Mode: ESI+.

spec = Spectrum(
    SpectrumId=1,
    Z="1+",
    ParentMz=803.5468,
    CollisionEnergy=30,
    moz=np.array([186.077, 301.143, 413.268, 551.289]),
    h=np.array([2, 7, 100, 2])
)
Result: Assigned ions: 413.268 C24H38NaO4+, 301.143 C16H22NaO4+. Tentative composition C48H76NaO8+. Retention time: 480 s.

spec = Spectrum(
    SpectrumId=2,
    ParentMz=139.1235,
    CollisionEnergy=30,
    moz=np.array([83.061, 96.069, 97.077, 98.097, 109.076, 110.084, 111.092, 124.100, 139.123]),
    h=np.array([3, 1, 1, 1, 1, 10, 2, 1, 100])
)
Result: Losses from the precursor: C2H4 to 111.092, C3H6 to 97.077, C4H8 to 83.061. Composition C8H15N2+; not identified further. Retention time: 494 s.
Structure candidates, most likely first: C4mim, CCCCn1cc[n+](C)c1 as [M]+: 20%; 5-butan-2-yl-2-methyl-1H-imidazole, CCC(C)c1cnc(C)[nH]1 as [M+H]+: 9%; 5-butan-2-yl-1-methylimidazole, CCC(C)c1cncn1C as [M+H]+: 5%; other: 66%

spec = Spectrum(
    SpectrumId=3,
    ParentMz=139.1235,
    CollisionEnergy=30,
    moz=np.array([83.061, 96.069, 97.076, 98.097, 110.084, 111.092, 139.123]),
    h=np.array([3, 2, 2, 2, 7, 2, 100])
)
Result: Losses from the precursor: C2H4 to 111.092, C3H6 to 97.076, C4H8 to 83.061. C8H15N2+; most likely C8H14N2 as [M+H]+. No structure assigned. Retention time: 390 s.

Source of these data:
Sample origin: Homo sapiens
Mass spectrometer: Thermo Q Exactive Plus Orbitrap
Study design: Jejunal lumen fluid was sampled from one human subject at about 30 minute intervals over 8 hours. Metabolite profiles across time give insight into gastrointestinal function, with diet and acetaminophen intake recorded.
Run details: time: time point 19; method: CSH, positive mode; material: jejunum lumen supernatant; factor: Time point 19
Title: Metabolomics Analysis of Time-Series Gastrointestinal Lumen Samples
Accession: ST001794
